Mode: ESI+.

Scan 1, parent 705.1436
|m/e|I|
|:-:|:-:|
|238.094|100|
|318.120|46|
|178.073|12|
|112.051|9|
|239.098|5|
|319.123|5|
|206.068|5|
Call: Tentative formulas, best first: C23H31N8O14P2+ (100% of fragment height). By mass alone: 112.051 C4H6N3O+. It comes off at 1.8 min.

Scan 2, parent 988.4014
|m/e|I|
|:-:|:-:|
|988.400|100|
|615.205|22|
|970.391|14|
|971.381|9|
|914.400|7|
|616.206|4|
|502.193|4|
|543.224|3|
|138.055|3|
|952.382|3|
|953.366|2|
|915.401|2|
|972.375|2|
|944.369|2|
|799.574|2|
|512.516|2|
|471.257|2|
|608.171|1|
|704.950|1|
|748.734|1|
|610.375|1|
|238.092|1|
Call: Precursor loses H2O to 970.391, H2O + NH3 to 953.366, 2 H2O to 952.382, C2H2O3 to 914.400. By mass alone: 138.055 C7H8NO2+. It comes off at 1.9 min.

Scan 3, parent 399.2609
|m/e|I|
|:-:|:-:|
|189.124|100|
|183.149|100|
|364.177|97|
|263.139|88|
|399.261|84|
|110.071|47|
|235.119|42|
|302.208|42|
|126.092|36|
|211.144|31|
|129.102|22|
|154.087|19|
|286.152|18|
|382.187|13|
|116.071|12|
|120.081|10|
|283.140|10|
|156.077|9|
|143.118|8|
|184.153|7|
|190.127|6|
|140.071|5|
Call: Likely formula C19H34N4O5 ([M+H]+, ion C19H35N4O5+). A better scan would help confirm this. It comes off at 1.9 min.
Peaks:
- 110.071: C5H8N3+
- 116.071: C5H10NO2+
- 120.081: C8H10N+
- 126.092: C7H12NO+
- 129.102: C6H13N2O+
- 140.071: C7H10NO2+
- 143.118: C7H15N2O+
- 154.087: C8H12NO2+
- 156.077: C6H10N3O2+
- 183.149: C10H19N2O+
- 189.124: C8H17N2O3+
- 211.144: C11H19N2O2+
- 283.140: C12H19N4O4+
- 286.152: C13H22N2O5+•
- 302.208: C14H28N3O4+ loss of C5H7NO
- 399.261: C19H35N4O5+ precursor

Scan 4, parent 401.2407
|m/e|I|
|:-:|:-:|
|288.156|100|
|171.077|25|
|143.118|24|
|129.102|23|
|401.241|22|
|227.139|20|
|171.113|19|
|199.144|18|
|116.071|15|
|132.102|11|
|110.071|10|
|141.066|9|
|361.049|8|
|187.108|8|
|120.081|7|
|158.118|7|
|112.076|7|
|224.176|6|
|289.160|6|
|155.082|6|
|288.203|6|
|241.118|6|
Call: Likely formula C18H32N4O6 ([M+H]+, ion C18H33N4O6+). It comes off at 2.1 min.
Peaks:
- 110.071: C5H8N3+
- 112.076: C6H10NO+
- 116.071: C5H10NO2+
- 120.081: C8H10N+
- 129.102: C6H13N2O+
- 132.102: C6H14NO2+
- 141.066: C6H9N2O2+
- 143.118: C7H15N2O+
- 155.082: C7H11N2O2+
- 158.118: C8H16NO2+
- 171.077: C7H11N2O3+
- 171.113: C8H15N2O2+
- 187.108: C8H15N2O3+
- 199.144: C10H19N2O2+
- 224.176: C12H22N3O+
- 227.139: C11H19N2O3+
- 241.118: C11H17N2O4+
- 288.156: C12H22N3O5+
- 401.241: C18H33N4O6+ precursor

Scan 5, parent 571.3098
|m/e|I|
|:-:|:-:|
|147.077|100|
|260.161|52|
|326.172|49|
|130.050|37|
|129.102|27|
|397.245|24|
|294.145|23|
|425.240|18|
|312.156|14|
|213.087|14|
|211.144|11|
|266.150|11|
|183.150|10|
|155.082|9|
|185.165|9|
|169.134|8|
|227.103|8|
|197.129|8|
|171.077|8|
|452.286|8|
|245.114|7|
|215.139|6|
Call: Likely formula C25H42N6O9 ([M+H]+, ion C25H43N6O9+). It comes off at 2.3 min.
Peaks:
- 129.102: C6H13N2O+
- 130.050: C5H8NO3+
- 147.077: C5H11N2O3+
- 155.082: C7H11N2O2+
- 169.134: C9H17N2O+
- 171.077: C7H11N2O3+
- 183.150: C10H19N2O+
- 185.165: C10H21N2O+
- 197.129: C10H17N2O2+
- 211.144: C11H19N2O2+
- 213.087: C9H13N2O4+
- 215.139: C10H19N2O3+
- 227.103: C10H15N2O4+
- 245.114: C10H17N2O5+
- 260.161: C11H22N3O4+
- 266.150: C13H20N3O3+
- 294.145: C14H20N3O4+
- 312.156: C14H22N3O5+
- 326.172: C15H24N3O5+
- 397.245: C19H33N4O5+
- 425.240: C20H33N4O6+

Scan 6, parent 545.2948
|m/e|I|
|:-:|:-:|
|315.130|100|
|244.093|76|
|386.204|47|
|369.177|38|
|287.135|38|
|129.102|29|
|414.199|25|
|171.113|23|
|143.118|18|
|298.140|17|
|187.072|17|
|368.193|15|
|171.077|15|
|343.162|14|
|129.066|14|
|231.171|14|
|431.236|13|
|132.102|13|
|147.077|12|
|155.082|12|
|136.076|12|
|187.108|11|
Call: By mass alone: 171.113 C8H15N2O2+, 171.077 C7H11N2O3+, 155.082 C7H11N2O2+, 147.077 C5H11N2O3+, 143.118 C7H15N2O+, 136.076 C8H10NO+, 132.102 C6H14NO2+, 129.102 C6H13N2O+, 129.066 C5H9N2O2+. It comes off at 2.3 min.

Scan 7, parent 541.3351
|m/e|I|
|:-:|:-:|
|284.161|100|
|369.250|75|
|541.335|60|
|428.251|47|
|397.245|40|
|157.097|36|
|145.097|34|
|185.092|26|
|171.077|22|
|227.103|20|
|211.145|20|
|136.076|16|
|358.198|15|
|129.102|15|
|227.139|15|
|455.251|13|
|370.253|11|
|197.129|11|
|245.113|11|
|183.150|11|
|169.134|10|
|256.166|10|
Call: Tentative composition C25H45N6O7+. It comes off at 2.3 min.
Peaks:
- 129.102: C6H13N2O+
- 136.076: C8H10NO+
- 145.097: C6H13N2O2+
- 157.097: C7H13N2O2+
- 169.134: C9H17N2O+
- 171.077: C7H11N2O3+
- 183.150: C10H19N2O+
- 185.092: C8H13N2O3+
- 197.129: C10H17N2O2+
- 211.145: C11H19N2O2+
- 227.103: C10H15N2O4+
- 227.139: C11H19N2O3+
- 245.113: C10H17N2O5+
- 256.166: C12H22N3O3+
- 284.161: C13H22N3O4+
- 358.198: C16H28N3O6+
- 369.250: C18H33N4O4+
- 397.245: C19H33N4O5+
- 428.251: C19H34N5O6+
- 455.251: C21H35N4O7+ loss of C4H10N2
- 541.335: C25H45N6O7+ precursor

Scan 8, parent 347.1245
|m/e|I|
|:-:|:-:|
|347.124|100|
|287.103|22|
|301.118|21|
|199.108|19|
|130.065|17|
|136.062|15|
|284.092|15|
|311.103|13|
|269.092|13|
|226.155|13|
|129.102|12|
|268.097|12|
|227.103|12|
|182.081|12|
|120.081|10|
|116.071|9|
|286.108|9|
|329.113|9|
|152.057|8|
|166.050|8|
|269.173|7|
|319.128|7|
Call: Tentative composition C17H19N2O6+. It comes off at 2.3 min.
Peaks:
- 116.071: C5H10NO2+
- 120.081: C8H10N+
- 129.102: C6H13N2O+
- 130.065: C9H8N+
- 166.050: C8H8NO3+
- 182.081: C9H12NO3+
- 199.108: C9H15N2O3+
- 227.103: C10H15N2O4+
- 268.097: C16H14NO3+ loss of CH5NO3
- 269.092: C15H13N2O3+ loss of C2H6O3
- 284.092: C16H14NO4+ loss of CH5NO2
- 286.108: C16H16NO4+ loss of CH3NO2
- 287.103: C15H15N2O4+ loss of C2H4O2
- 301.118: C16H17N2O4+ loss of CH2O2
- 311.103: C17H15N2O4+ loss of 2 H2O
- 319.128: C16H19N2O5+ loss of CO
- 329.113: C17H17N2O5+ loss of H2O
- 347.124: C17H19N2O6+ precursor

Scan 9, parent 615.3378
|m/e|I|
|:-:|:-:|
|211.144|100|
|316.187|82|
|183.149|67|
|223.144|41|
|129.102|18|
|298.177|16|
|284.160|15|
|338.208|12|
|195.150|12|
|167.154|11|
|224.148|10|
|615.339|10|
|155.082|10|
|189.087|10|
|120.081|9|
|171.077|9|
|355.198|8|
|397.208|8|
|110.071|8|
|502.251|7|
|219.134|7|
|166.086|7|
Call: By mass alone: 171.077 C7H11N2O3+, 167.154 C10H19N2+, 155.082 C7H11N2O2+, 129.102 C6H13N2O+, 120.081 C8H10N+, 110.071 C5H8N3+. It comes off at 2.5 min.

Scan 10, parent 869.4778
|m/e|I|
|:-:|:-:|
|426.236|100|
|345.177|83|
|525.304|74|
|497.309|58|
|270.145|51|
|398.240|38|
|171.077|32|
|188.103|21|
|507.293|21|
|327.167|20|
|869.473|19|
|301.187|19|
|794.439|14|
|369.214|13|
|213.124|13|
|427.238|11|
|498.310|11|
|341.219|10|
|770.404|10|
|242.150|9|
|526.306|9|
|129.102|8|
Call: By mass alone: 171.077 C7H11N2O3+, 129.102 C6H13N2O+. It comes off at 2.6 min.

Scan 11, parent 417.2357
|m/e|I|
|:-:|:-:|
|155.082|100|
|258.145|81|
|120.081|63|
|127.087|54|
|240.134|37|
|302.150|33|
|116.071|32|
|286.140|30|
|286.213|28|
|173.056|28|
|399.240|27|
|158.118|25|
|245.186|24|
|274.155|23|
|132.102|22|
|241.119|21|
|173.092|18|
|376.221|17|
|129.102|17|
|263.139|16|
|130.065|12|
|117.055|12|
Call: Likely formula C18H32N4O7 ([M+H]+, ion C18H33N4O7+). A better scan would help confirm this. It comes off at 2.7 min.
Peaks:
- 116.071: C5H10NO2+
- 117.055: C5H9O3+
- 120.081: C8H10N+
- 127.087: C6H11N2O+
- 129.102: C6H13N2O+
- 130.065: C9H8N+
- 132.102: C6H14NO2+
- 155.082: C7H11N2O2+
- 158.118: C8H16NO2+
- 173.056: C6H9N2O4+
- 173.092: C7H13N2O3+
- 240.134: C11H18N3O3+
- 241.119: C11H17N2O4+
- 245.186: C12H25N2O3+
- 258.145: C11H20N3O4+
- 274.155: C15H20N3O2+
- 286.140: C12H20N3O5+
- 286.213: C14H28N3O3+
- 302.150: C16H20N3O3+

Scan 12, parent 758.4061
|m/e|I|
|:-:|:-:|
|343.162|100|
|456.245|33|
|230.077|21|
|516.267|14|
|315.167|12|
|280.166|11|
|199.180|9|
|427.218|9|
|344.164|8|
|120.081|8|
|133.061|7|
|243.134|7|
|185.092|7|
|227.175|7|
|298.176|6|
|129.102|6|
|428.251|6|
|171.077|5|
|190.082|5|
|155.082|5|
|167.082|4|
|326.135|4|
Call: By mass alone: 171.077 C7H11N2O3+, 129.102 C6H13N2O+, 120.081 C8H10N+. It comes off at 2.9 min.

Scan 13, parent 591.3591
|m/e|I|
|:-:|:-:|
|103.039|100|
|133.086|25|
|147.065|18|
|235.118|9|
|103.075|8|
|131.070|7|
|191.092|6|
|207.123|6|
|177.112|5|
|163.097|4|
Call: Tentatively HO-PEG13-OH, OCCOCCOCCOCCOCCOCCOCCOCCOCCOCCOCCOCCOCCO or a related isomer (C26H54O14, [M+H]+). It comes off at 3.0 min.
Ranked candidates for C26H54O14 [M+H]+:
- HO-PEG13-OH, OCCOCCOCCOCCOCCOCCOCCOCCOCCOCCOCCOCCOCCO: 0.18
- something else: 0.82
Peaks:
- 103.039: C4H7O3+
- 103.075: C5H11O2+
- 131.070: C6H11O3+
- 133.086: C6H13O3+
- 147.065: C6H11O4+
- 163.097: C7H15O4+
- 177.112: C8H17O4+
- 191.092: C8H15O5+
- 207.123: C9H19O5+
- 235.118: C10H19O6+

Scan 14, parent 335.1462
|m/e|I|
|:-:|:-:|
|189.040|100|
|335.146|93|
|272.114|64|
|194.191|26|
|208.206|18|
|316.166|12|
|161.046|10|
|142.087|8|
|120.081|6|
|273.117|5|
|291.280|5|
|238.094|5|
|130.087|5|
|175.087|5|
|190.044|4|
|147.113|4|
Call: Tentatively Lipoyllysine, NC(CCCCNC(=O)CCCCC1CCSS1)C(=O)O (C14H26N2O3S2, [M+H]+). It comes off at 3.0 min.
Ranked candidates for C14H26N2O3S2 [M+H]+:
- Lipoyllysine, NC(CCCCNC(=O)CCCCC1CCSS1)C(=O)O: 0.70
- something else: 0.30
Peaks:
- 120.081: C8H10N+
- 130.087: C6H12NO2+
- 142.087: C7H12NO2+
- 147.113: C6H15N2O2+
- 161.046: C7H13S2+
- 175.087: C10H11N2O+
- 189.040: C8H13OS2+
- 194.191: C13H24N+
- 238.094: C9H20NO2S2+ loss of C5H7NO
- 272.114: C13H22NOS2+ loss of CH5NO2
- 335.146: C14H27N2O3S2+ precursor

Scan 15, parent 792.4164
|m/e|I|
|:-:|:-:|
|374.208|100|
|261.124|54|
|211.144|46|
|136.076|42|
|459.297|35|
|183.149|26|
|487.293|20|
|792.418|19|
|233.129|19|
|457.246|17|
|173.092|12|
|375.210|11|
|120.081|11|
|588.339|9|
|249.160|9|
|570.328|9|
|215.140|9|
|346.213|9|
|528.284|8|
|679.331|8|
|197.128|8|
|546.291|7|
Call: By mass alone: 173.092 C7H13N2O3+, 136.076 C8H10NO+, 120.081 C8H10N+. It comes off at 3.0 min.

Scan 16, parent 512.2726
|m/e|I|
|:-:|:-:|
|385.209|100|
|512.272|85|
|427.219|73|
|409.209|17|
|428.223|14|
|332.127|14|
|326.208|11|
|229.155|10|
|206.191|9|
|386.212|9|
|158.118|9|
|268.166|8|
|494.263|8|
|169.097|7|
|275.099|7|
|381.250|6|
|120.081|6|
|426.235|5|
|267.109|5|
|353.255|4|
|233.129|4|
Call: Tentative formulas, best first: C23H38N5O8+ (90% of fragment height). By mass alone: 169.097 C8H13N2O2+, 158.118 C8H16NO2+, 120.081 C8H10N+. It comes off at 3.1 min.

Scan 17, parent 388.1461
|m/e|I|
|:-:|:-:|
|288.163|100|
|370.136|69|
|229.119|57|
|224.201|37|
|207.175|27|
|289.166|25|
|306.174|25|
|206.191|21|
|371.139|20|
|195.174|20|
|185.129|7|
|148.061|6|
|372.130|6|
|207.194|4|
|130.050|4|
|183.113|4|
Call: Precursor loses H2O to 370.136. By mass alone: 148.061 C5H10NO4+. It comes off at 3.1 min.

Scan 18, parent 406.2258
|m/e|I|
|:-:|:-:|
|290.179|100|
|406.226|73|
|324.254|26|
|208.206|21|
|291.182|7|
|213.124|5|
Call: Tentative formulas, best first: C21H33N3O3P+ (75% of fragment height). It comes off at 3.3 min.

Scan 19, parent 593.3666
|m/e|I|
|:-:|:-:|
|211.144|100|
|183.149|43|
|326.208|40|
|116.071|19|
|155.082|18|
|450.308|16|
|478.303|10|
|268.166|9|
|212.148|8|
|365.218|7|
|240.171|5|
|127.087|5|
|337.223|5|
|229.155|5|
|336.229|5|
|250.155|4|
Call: Tentative formulas, best first: C29H49N6O7+ (91% of fragment height). The first would be C29H48N6O7 as [M+H]+. If C29H49N6O7+: peaks explained: 478.303 C24H40N5O5+, 450.308 C23H40N5O4+, 365.218 C18H29N4O4+, 336.229 C18H30N3O3+, 326.208 C16H28N3O4+, 268.166 C13H22N3O3+, 250.155 C13H20N3O2+, 240.171 C12H22N3O2+, 229.155 C11H21N2O3+, 211.144 C11H19N2O2+, 183.149 C10H19N2O+, 155.082 C7H11N2O2+, 127.087 C6H11N2O+, 116.071 C5H10NO2+. It comes off at 3.4 min.

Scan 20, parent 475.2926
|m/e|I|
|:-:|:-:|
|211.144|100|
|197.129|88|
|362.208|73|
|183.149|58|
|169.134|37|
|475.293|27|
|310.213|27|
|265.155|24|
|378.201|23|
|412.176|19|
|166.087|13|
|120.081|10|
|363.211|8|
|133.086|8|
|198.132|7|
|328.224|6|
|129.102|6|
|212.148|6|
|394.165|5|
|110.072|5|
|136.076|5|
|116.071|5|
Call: Likely formula C25H38N4O5 ([M+H]+, ion C25H39N4O5+). A better scan would help confirm this. It comes off at 3.4 min.
Ranked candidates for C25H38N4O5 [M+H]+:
- CC(C)CC(N)C(=O)N1CCCC1C(=O)NC(C(=O)NC(Cc1ccccc1)C(=O)O)C(C)C (in silico): 0.07
- CCC(C)C(N)C(=O)N1CCCC1C(=O)NC(C(=O)NC(Cc1ccccc1)C(=O)O)C(C)C (in silico): 0.07
- something else: 0.86
Peaks:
- 110.072: C5H8N3+
- 116.071: C5H10NO2+
- 120.081: C8H10N+
- 129.102: C6H13N2O+
- 136.076: C8H10NO+
- 166.087: C9H12NO2+
- 169.134: C9H17N2O+
- 183.149: C10H19N2O+
- 197.129: C10H17N2O2+
- 211.144: C11H19N2O2+
- 265.155: C14H21N2O3+
- 310.213: C16H28N3O3+
- 328.224: C16H30N3O4+
- 362.208: C19H28N3O4+
- 475.293: C25H39N4O5+ precursor

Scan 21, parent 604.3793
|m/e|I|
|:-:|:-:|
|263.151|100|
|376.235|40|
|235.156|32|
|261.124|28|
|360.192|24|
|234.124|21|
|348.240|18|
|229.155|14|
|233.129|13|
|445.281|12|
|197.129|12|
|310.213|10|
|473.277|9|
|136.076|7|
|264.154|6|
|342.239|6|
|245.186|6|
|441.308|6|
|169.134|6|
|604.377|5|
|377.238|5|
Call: By mass alone: 169.134 C9H17N2O+, 136.076 C8H10NO+. It comes off at 3.5 min.

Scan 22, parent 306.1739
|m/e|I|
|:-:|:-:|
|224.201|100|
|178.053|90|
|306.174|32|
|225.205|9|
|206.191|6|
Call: Tentative composition C14H28NO4S+. It comes off at 3.7 min.
Peaks:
- 178.053: C6H12NO3S+
- 206.191: C14H24N+ loss of H4O4S
- 224.201: C14H26NO+ loss of H2O3S
- 306.174: C14H28NO4S+ precursor

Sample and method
Sample origin: Pseudomonas sp. GM24
MS platform: Q Exactive
Study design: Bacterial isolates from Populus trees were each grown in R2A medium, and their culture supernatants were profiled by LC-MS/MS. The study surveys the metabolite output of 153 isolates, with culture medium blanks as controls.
Sample: extract: methanol-water (1:1); material: culture supernatant; medium: R2A; strain: Pseudomonas sp. GM24; method: C18 reverse phase, positive mode, Q Exactive
Data set: Populus trees 153 microbial isolates
